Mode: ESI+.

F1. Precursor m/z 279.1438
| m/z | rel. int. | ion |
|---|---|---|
| 83.0493 | 63 | C5H7O+ |
| 89.0598 | 121 | C4H9O2+ |
| 101.0598 | 59 | C5H9O2+ |
| 111.0441 | 168 | C6H7O2+ |
| 129.0546 | 68 | C6H9O3+ |
| 151.0966 | 143 | C6H15O4+ |
| 155.0703 | 543 |  |
| 173.0809 | 999 | C8H13O4+ |
| 217.1071 | 45 | C10H17O5+ loss of C2H6O2 |
| 261.1335 | 346 | C12H21O6+ loss of H2O |
Interpretation: [M+H]+ of C12H22O7; a weak lead is O=C(CCCCC(=O)OCCOCCO)OCCO or something close to it. Observed at 4.0 min.
Possible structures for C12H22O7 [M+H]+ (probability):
O=C(CCCCC(=O)OCCOCCO)OCCO 27%
6-[2-[2-(2-hydroxyethoxy)ethoxy]ethoxy]-6-oxohexanoic acid, O=C(O)CCCCC(=O)OCCOCCOCCO 3%
other 70%

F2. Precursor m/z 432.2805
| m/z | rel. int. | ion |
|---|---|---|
| 87.0442 | 56 | C4H7O2+ |
| 89.0598 | 999 | C4H9O2+ from *CCOCCO |
| 99.0441 | 89 | C5H7O2+ |
| 133.0860 | 707 | C6H13O3+ from *CCOCCOCCO |
| 177.1122 | 160 | C8H17O4+ from *CCOCCOCCOCCO |
| 221.1387 | 38 |  |
| 333.1334 | 37 |  |
| 351.1076 | 41 |  |
| 379.1392 | 36 |  |
| 415.2544 | 200 | C18H39O10+ loss of NH3 |
Interpretation: [M+NH4]+ of C18H38O10, probably Nonaethylene glycol, OCCOCCOCCOCCOCCOCCOCCOCCOCCO. Likely class: Organooxygen compounds. Observed at 4.0 min.
Possible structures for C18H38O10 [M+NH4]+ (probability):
Nonaethylene glycol, OCCOCCOCCOCCOCCOCCOCCOCCOCCO 85%
other 15%

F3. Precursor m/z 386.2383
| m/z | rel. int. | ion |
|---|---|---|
| 87.0442 | 280 | C4H7O2+ |
| 89.0599 | 801 | C4H9O2+ |
| 99.0441 | 340 | C5H7O2+ |
| 127.0753 | 247 | C7H11O2+ |
| 133.0861 | 720 | C6H13O3+ |
| 175.0966 | 504 | C8H15O4+ |
| 239.1491 | 999 | C10H23O6+ |
| 305.1027 | 252 |  |
| 351.1055 | 471 |  |
| 351.1437 | 313 |  |
Interpretation: Ion C16H36NO9+, likely [M+NH4]+ of C16H32O9; structure open. A better scan would help confirm this. Observed at 4.1 min.

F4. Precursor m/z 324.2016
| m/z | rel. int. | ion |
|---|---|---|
| 87.0441 | 338 | C4H7O2+ |
| 110.0602 | 400 |  |
| 117.0546 | 455 | C5H9O3+ |
| 124.1125 | 905 |  |
| 155.0705 | 500 | C8H11O3+ |
| 173.0809 | 999 | C8H13O4+ |
| 217.1070 | 476 |  |
| 261.1341 | 944 | C12H21O6+ loss of C2H9NO |
| 306.0979 | 551 |  |
| 306.1344 | 808 |  |
Interpretation: Ion formula C14H30NO7+; adduct and structure open. A better scan would help confirm this. Observed at 3.9 min.

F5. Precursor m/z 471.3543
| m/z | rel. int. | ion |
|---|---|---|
| 100.1121 | 277 | C6H14N+ |
| 182.1541 | 55 | C11H20NO+ |
| 209.1649 | 125 | C12H21N2O+ |
| 210.1490 | 194 | C12H20NO2+ |
| 227.1752 | 38 | C12H23N2O2+ |
| 228.1600 | 36 | C12H22NO3+ |
| 245.1864 | 37 | C12H25N2O3+ |
| 337.2119 | 25 |  |
| 453.3432 | 92 | C24H45N4O4+ loss of H2O |
| 471.3544 | 999 | C24H47N4O5+ precursor |
Interpretation: [M+H]+ of C24H46N4O5; a weak lead is NCCCCCCNC(=O)CCCCC(=O)NCCCCCCNC(=O)CCCCC(=O)O or something close to it. Observed at 3.9 min.
Possible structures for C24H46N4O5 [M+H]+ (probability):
NCCCCCCNC(=O)CCCCC(=O)NCCCCCCNC(=O)CCCCC(=O)O 40%
other 60%

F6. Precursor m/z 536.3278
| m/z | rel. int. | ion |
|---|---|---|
| 87.0442 | 999 | C4H7O2+ |
| 89.0599 | 335 | C4H9O2+ |
| 95.0493 | 51 | C6H7O+ |
| 113.0598 | 253 | C6H9O2+ |
| 131.0704 | 113 | C6H11O3+ |
| 133.0860 | 188 | C6H13O3+ |
| 157.0860 | 43 | C8H13O3+ |
| 175.0964 | 38 |  |
| 177.1124 | 50 | C8H17O4+ |
| 201.1128 | 36 |  |
Interpretation: Ion C22H50NO13+, likely [M+NH4]+ of C22H46O13; structure open. Likely class: Organooxygen compounds. Observed at 4.1 min.

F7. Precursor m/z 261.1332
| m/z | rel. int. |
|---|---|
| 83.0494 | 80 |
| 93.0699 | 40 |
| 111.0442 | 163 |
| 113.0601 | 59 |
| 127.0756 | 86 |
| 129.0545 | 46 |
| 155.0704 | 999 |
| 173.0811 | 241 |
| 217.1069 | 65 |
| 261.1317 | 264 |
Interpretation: Likely magnesium adduct ion: MgC12H19N3O2+. Observed at 3.9 min.

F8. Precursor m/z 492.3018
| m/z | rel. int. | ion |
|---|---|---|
| 87.0442 | 999 | C4H7O2+ |
| 89.0598 | 278 | C4H9O2+ |
| 95.0493 | 45 | C6H7O+ |
| 113.0599 | 168 | C6H9O2+ |
| 131.0704 | 150 | C6H11O3+ |
| 133.0861 | 187 | C6H13O3+ |
| 157.0858 | 39 |  |
| 175.0965 | 61 | C8H15O4+ |
| 177.1126 | 38 |  |
| 439.2536 | 45 | C20H39O10+ loss of 2 H2O + NH3 |
Interpretation: [M+NH4]+ of C20H42O12; a weak lead is OCCOCCOCCOCCOCCOOCCOCCOCCOCCOCCO or something close to it. Likely class: Organooxygen compounds. Observed at 4.0 min.
Possible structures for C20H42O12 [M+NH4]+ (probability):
OCCOCCOCCOCCOCCOOCCOCCOCCOCCOCCO 20%
other 80%

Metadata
Source given for the study: environmental samples
Mass spectrometer: Q Exactive
Study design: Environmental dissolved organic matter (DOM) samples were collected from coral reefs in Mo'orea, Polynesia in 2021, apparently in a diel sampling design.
Material: reef water dissolved organic matter
Setting: coral reef
Dataset: Moorea2021 Diel PearlJam Recharge
Keywords: Coral reefs, DOM
Accession: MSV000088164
